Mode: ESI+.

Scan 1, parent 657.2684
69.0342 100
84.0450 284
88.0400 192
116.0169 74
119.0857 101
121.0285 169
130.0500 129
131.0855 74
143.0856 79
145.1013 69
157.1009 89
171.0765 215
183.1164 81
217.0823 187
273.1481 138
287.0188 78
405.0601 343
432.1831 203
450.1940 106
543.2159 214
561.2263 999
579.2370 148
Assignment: Low-mass fragments fit 171.0765 C7H11N2O3+, 157.1009 C12H13+, 145.1013 C11H13+, 143.0856 C11H11+, 131.0855 C10H11+, 130.0500 C5H8NO3+, 119.0857 C9H11+, 88.0400 C3H6NO2+, 84.0450 C4H6NO+. Possible markers: 84.0450 (glutamate or glutamine fragment). Formula: undetermined. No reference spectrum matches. Energy setting: 27.5.

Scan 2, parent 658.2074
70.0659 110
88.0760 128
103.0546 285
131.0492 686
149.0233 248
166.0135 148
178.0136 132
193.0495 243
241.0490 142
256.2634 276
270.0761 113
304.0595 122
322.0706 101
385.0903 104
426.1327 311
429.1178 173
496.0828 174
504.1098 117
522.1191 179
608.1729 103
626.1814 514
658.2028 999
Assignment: Losses from the precursor: CH4O to 626.1814. Low-mass fragments fit 103.0546 C8H7+, 88.0760 C4H10NO+. Formula: undetermined. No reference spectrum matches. Energy setting: 27.5.

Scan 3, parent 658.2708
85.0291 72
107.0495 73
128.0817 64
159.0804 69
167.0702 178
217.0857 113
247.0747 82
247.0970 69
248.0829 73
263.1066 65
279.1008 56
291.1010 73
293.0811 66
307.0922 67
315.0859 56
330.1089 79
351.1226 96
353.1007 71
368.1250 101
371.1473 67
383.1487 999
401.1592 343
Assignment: Low-mass fragments fit 128.0817 C5H10N3O+, 107.0495 C7H7O+, 85.0291 C4H5O2+. Formula: undetermined. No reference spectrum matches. Energy setting: 27.5.

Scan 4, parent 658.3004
78.0344 36
91.0547 36
95.0496 113 C6H7O+
105.0338 999 C7H5O+
105.0702 149 C8H9+
106.0291 127 C6H4NO+
119.0857 69 C9H11+
124.0394 350 C6H6NO2+
139.0154 34
143.0856 39
145.1009 48 C11H13+
147.1165 74 C11H15+
157.1009 40 C12H13+
161.0962 37
169.1013 34
205.0858 58 C12H13O3+
271.1688 34
295.1691 97 C20H23O2+
313.1800 73 C20H25O3+
436.2118 37
640.2906 34
658.2990 60 precursor
Assignment: Ion C38H44NO9+, likely [M+H]+ of C38H43NO9; structure open. Energy setting: 27.5.

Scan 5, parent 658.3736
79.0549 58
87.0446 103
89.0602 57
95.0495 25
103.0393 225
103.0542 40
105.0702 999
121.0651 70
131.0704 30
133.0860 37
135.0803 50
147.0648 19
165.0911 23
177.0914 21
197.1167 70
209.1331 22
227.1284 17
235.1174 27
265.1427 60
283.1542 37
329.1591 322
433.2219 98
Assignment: Tentative formulas, best first: C40H52NO7+ (score 0.56, explains 91%). Under C40H52NO7+: fragment formulas: 433.2219 C24H33O7+, 329.1591 C16H25O7+, 197.1167 C11H17O3+, 135.0803 C9H11O+, 121.0651 C8H9O+, 105.0702 C8H9+, 103.0542 C8H7+, 103.0393 C4H7O3+, 87.0446 C4H7O2+, 79.0549 C6H7+. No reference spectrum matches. Energy setting: 27.5.

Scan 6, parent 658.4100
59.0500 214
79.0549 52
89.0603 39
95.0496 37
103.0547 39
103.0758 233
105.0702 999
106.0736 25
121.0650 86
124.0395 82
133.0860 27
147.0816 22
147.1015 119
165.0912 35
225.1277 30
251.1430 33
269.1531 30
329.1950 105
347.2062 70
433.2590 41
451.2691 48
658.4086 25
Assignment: Low-mass fragments fit 147.1015 C7H15O3+, 124.0395 C6H6NO2+, 121.0650 C8H9O+, 105.0702 C8H9+, 103.0758 C5H11O2+, 79.0549 C6H7+. Formula: undetermined. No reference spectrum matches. Energy setting: 27.5.

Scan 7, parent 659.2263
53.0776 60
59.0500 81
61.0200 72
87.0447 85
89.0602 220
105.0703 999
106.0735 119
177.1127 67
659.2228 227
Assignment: Low-mass fragments fit 105.0703 C8H9+, 89.0602 C4H9O2+, 87.0447 C4H7O2+. Possible markers: 89.0602 (polyethylene glycol unit). Formula: undetermined. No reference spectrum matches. Energy setting: 27.5.

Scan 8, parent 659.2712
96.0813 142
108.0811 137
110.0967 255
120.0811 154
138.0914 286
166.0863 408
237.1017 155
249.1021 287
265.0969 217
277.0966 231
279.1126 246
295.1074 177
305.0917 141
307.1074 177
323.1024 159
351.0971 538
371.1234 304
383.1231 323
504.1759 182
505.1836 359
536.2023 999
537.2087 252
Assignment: Low-mass fragments fit 138.0914 C8H12NO+, 120.0811 C8H10N+, 110.0967 C7H12N+, 108.0811 C7H10N+, 96.0813 C6H10N+. Possible markers: 120.0811 (phenylalanine immonium). Tentative formulas, best first: C35H39N4O9+ (score 0.22, explains 95%). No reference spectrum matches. Energy setting: 27.5.

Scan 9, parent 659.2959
78.0344 262 C5H4N+
91.0547 76 C7H7+
93.0704 55 C7H9+
96.0448 77 C5H6NO+
105.0703 86 C8H9+
106.0291 999 C6H4NO+
119.0857 134 C9H11+
124.0394 887 C6H6NO2+
133.1011 66 C10H13+
143.0855 66 C11H11+
145.1011 63 C11H13+
147.1167 125 C11H15+
157.1012 96 C12H13+
161.0960 68 C11H13O+
169.1011 56 C13H13+
178.0863 157 C10H12NO2+
224.0915 259 C11H14NO4+
271.1688 62 C18H23O2+
295.1689 139 C20H23O2+
313.1796 107 C20H25O3+
641.2858 76 C37H41N2O8+ (loss of H2O)
659.2887 183
Assignment: Tentative composition C37H43N2O9+. Energy setting: 27.5.

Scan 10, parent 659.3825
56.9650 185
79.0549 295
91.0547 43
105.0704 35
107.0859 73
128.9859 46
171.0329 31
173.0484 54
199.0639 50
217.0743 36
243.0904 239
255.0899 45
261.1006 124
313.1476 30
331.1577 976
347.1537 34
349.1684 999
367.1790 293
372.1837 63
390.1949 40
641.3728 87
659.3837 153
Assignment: Low-mass fragments fit 107.0859 C8H11+, 79.0549 C6H7+. Formula: undetermined. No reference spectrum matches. Energy setting: 27.5.

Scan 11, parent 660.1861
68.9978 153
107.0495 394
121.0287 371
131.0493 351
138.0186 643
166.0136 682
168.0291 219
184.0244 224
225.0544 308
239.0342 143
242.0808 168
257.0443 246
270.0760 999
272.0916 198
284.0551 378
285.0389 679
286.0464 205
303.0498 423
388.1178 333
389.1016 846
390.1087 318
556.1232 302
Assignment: Tentative formulas, best first: C38H30NO10+ (score 0.53, explains 92%). Under C38H30NO10+: peaks explained: 556.1232 C30H22NO10+, 389.1016 C23H17O6+, 388.1178 C23H18NO5+, 303.0498 C15H11O7+, 285.0389 C15H9O6+, 284.0551 C15H10NO5+, 272.0916 C15H14NO4+, 270.0760 C15H12NO4+, 257.0443 C14H9O5+, 242.0808 C14H12NO3+, 225.0544 C14H9O3+, 184.0244 C7H6NO5+, 168.0291 C7H6NO4+, 166.0136 C7H4NO4+, 138.0186 C6H4NO3+, 131.0493 C9H7O+, 121.0287 C7H5O2+, 107.0495 C7H7O+, 68.9978 C3HO2+. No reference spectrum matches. Energy setting: 27.5.

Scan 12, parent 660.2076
70.0658 44 C4H8N+
91.0548 34
103.0546 22
107.0495 23
119.0494 21
121.0286 21
131.0492 85 C9H7O+
137.0601 26
147.0440 33
151.0390 39
156.0291 22
175.0391 66 C10H7O3+
193.0498 62 C10H9O4+
195.0289 63 C9H7O5+
203.0340 44 C11H7O4+
221.0444 999 C11H9O5+
222.0475 23
238.0712 67 C11H12NO5+
239.0538 48
325.1071 114 C19H17O5+
342.1336 963 C19H20NO5+
343.1366 50
Assignment: Tentative composition C35H34NO12+. Energy setting: 27.5.

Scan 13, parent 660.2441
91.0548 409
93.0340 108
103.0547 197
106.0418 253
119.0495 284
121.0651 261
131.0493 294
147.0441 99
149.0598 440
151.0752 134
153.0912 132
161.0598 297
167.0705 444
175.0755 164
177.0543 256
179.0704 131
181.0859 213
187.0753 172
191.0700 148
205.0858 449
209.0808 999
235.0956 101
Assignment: Tentative formulas, best first: C36H38NO11+ (score 0.58, explains 100%). Under C36H38NO11+: assigned ions: 209.0808 C11H13O4+, 205.0858 C12H13O3+, 191.0700 C11H11O3+, 187.0753 C12H11O2+, 181.0859 C10H13O3+, 179.0704 C10H11O3+, 177.0543 C10H9O3+, 175.0755 C11H11O2+, 167.0705 C9H11O3+, 161.0598 C10H9O2+, 153.0912 C9H13O2+, 151.0752 C9H11O2+, 149.0598 C9H9O2+, 147.0441 C9H7O2+, 131.0493 C9H7O+, 121.0651 C8H9O+, 119.0495 C8H7O+, 103.0547 C8H7+, 93.0340 C6H5O+, 91.0548 C7H7+. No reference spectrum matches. Energy setting: 27.5.

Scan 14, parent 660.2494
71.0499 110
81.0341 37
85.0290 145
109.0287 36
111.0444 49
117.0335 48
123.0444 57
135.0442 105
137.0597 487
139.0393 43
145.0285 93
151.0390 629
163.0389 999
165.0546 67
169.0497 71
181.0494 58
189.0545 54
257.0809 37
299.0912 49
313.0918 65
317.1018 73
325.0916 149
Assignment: Tentative formulas, best first: C29H42NO16+ (score 0.87, explains 95%). If right, neutral C29H38O16, [M+NH4]+. Under C29H42NO16+: main product ions: 325.0916 C15H17O8+, 317.1018 C17H17O6+, 313.0918 C14H17O8+, 299.0912 C17H15O5+, 189.0545 C11H9O3+, 181.0494 C9H9O4+, 169.0497 C8H9O4+, 165.0546 C9H9O3+, 163.0389 C9H7O3+, 151.0390 C8H7O3+, 145.0285 C9H5O2+, 139.0393 C7H7O3+, 137.0597 C8H9O2+, 135.0442 C8H7O2+, 123.0444 C7H7O2+, 117.0335 C8H5O+, 111.0444 C6H7O2+, 85.0290 C4H5O2+, 71.0499 C4H7O+. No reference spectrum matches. Energy setting: 27.5.

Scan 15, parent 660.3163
67.0549 100 C5H7+
78.0344 181 C5H4N+
93.0704 96 C7H9+
95.0495 109 C6H7O+
95.0860 112 C7H11+
105.0338 538 C7H5O+
105.0702 373 C8H9+
106.0291 999 C6H4NO+
107.0859 121 C8H11+
111.0443 169 C6H7O2+
119.0857 166 C9H11+
124.0394 584 C6H6NO2+
145.1011 129 C11H13+
157.1010 136 C12H13+
159.1167 123 C12H15+
171.1167 121 C13H15+
178.0863 159 C10H12NO2+
199.1479 106 C15H19+
224.0915 278 C11H14NO4+
297.1844 228 C20H25O2+
315.1949 129 C20H27O3+
660.3163 899 precursor
Assignment: Tentative composition C38H46NO9+. Energy setting: 27.5.

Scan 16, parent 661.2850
65.0393 26
69.0342 18
81.0341 35
85.0290 26
93.0339 22
111.0444 43 C6H7O2+
125.0598 38
141.0542 18
151.0389 999 C8H7O3+
163.0752 228 C10H11O2+
169.0495 81 C8H9O4+
177.0906 24
181.0858 81 C10H13O3+
203.1067 36
221.1171 54 C13H17O3+
285.1845 46 C19H25O2+
295.0804 32
303.1950 109 C19H27O3+
313.0913 62 C14H17O8+
313.1793 20
331.1900 78 C20H27O4+
349.2001 37
Assignment: Tentative composition C34H45O13+. Energy setting: 27.5.

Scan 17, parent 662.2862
55.0187 71 C3H3O+
57.0343 67 C3H5O+
61.0293 98 C2H5O2+
69.0342 394 C4H5O+
71.0498 55 C4H7O+
73.0291 234 C3H5O2+
81.0341 290 C5H5O+
85.0290 999 C4H5O2+
87.0082 502 C3H3O3+
97.0289 523 C5H5O2+
99.0445 143 C5H7O2+
105.0186 941 C3H5O4+
109.0287 426 C6H5O2+
127.0390 926 C6H7O3+
145.0495 352 C6H9O4+
159.0289 113 C6H7O5+
189.0390 55 C7H9O6+
213.0392 130 C9H9O6+
231.0498 439 C9H11O7+
249.0604 285 C9H13O8+
273.0601 68 C11H13O8+
393.1013 69
Assignment: Ion C26H48NO18+, likely [M+NH4]+ of C26H44O18; structure open. Energy setting: 27.5.

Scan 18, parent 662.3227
61.0293 80 C2H5O2+
81.0341 985 C5H5O+
81.0703 86 C6H9+
83.0862 237 C6H11+
85.0289 126 C4H5O2+
91.0394 91 C3H7O3+
91.0546 108 C7H7+
95.0496 293 C6H7O+
111.0808 118 C7H11O+
119.0858 100 C9H11+
129.0700 82 C10H9+
131.0853 90 C10H11+
147.1171 83 C11H15+
157.1015 111 C12H13+
163.0602 84 C6H11O5+
175.1120 144 C12H15O+
181.0491 110 C9H9O4+
193.1223 726 C12H17O2+
267.1590 483 C15H23O4+
285.1695 999 C15H25O5+
309.1691 204 C17H25O5+
363.1809 86 C20H27O6+
Assignment: Ion C27H52NO17+, likely [M+NH4]+ of C27H48O17; structure open. Energy setting: 27.5.

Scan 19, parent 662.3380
81.0705 195 C6H9+
83.0497 160 C5H7O+
85.0289 221 C4H5O2+
93.0704 199 C7H9+
95.0860 194 C7H11+
97.0653 278 C6H9O+
105.0701 193 C8H9+
119.0857 245 C9H11+
121.1014 153 C9H13+
127.0391 156 C6H7O3+
133.1011 169 C10H13+
145.1012 237 C11H13+
157.1013 173 C12H13+
159.1170 217 C12H15+
171.1169 144 C13H15+
173.1328 168 C13H17+
185.1324 146 C14H17+
283.2054 460 C20H27O+
301.2160 999 C20H29O2+
319.2265 470 C20H31O3+
508.2079 155
540.2334 161
Assignment: Tentative composition C31H52NO14+. Energy setting: 27.5.

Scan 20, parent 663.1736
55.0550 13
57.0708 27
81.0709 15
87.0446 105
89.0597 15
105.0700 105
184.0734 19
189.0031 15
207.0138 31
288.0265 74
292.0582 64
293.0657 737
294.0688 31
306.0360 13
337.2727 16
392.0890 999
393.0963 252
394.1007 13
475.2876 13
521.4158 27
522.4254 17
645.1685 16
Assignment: Low-mass fragments fit 105.0700 C8H9+, 87.0446 C4H7O2+. Tentative formulas, best first: C38H28N2NaO8+ (score 0.11, explains 84%). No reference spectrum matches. Energy setting: 27.5.

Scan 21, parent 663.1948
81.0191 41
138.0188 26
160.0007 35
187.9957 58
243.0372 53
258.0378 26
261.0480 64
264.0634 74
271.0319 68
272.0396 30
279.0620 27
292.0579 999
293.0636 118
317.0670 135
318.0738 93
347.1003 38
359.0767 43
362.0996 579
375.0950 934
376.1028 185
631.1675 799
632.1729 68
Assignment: Tentative formulas, best first: C35H32N2NaO10+ (score 0.16, explains 97%). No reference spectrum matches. Energy setting: 27.5.

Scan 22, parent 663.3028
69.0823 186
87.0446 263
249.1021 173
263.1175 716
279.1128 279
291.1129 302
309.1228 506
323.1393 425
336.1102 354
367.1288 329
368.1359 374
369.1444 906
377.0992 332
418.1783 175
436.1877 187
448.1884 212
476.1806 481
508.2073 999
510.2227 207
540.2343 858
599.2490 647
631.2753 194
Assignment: Low-mass fragments fit 87.0446 C4H7O2+. Formula: undetermined. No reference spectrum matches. Energy setting: 27.5.

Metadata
Organism listed for the study: Scutellaria barbata
Mass spectrometer: Q Exactive
Project: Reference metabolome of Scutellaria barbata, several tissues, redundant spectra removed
